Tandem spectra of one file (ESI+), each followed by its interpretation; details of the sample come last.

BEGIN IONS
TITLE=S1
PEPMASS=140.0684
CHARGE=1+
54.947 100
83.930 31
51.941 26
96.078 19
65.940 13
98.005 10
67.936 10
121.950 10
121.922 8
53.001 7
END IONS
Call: Ion formula probably C5H11NNaO2+. The call may need more than this one scan. Much of the strong signal is not assigned to this ion.

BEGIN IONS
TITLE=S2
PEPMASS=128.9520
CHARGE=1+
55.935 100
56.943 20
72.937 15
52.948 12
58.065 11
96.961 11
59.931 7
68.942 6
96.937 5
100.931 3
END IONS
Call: Likely inorganic or metal-containing ion. Estimated probability 0.80.

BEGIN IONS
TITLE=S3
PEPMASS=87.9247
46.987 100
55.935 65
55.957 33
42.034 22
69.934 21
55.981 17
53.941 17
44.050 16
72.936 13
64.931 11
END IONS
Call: Likely inorganic or metal-containing ion. Estimated probability 0.80.

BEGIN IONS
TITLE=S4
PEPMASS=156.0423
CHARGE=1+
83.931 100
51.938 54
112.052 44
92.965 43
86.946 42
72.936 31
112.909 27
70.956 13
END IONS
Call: Ion formula probably C3H11NO4P+. Much of the strong signal is not assigned to this ion.

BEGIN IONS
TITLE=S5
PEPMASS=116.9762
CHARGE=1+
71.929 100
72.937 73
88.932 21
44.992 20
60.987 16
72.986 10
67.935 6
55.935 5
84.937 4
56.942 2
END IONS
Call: Likely inorganic or metal-containing ion. Estimated probability 0.80.

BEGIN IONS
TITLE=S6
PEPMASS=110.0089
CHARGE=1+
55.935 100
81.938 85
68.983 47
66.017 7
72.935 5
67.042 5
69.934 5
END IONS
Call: Likely inorganic or metal-containing ion. Estimated probability 0.80.

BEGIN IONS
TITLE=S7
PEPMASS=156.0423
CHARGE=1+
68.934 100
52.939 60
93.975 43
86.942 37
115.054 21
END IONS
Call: Ion formula probably C3H11NO4P+. Much of the strong signal is not assigned to this ion.

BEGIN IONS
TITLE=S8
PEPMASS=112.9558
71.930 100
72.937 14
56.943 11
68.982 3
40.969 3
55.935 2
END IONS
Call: Likely inorganic or metal-containing ion. Estimated probability 0.80.

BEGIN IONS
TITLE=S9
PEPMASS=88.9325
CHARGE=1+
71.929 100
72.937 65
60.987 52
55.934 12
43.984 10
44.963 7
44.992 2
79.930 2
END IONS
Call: Likely inorganic or metal-containing ion. Estimated probability 0.80.

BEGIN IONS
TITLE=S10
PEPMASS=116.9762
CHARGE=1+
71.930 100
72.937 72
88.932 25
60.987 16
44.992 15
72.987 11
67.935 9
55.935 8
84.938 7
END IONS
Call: Likely inorganic or metal-containing ion. Estimated probability 0.80.

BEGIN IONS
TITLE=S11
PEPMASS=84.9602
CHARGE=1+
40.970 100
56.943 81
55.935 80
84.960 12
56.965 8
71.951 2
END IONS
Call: Likely inorganic or metal-containing ion. Estimated probability 0.80.

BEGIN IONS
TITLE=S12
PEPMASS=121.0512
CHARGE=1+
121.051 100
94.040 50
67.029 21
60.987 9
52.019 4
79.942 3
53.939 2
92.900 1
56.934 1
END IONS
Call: Likely Purine, c1ncc2nc[nH]c2n1 (C5H4N4, [M+H]+). Class: Diazines. Estimated probability 0.80.
Possible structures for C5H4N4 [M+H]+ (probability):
Purine, c1ncc2nc[nH]c2n1, p=0.80
4-aminopyrimidine-5-carbonitrile, N#Cc1cncnc1N, p=0.04
1H-pyrrolo[2,3-d]imidazol-5-imine, N=C1C=c2[nH]cnc2=N1, p=0.03
none of these, p=0.13

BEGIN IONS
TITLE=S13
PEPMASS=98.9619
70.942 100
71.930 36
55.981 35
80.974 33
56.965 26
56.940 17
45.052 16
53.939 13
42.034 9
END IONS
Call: Likely inorganic or metal-containing ion. Estimated probability 0.80.

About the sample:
Organism: Homo sapiens
Acquired on: 6545 Q-TOF LC/MS
Study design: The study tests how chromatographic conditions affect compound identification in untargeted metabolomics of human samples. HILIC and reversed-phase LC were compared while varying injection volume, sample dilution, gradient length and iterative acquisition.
Dose: 05 uL injection
Data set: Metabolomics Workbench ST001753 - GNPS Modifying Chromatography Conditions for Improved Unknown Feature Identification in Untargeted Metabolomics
Tags: GNPS
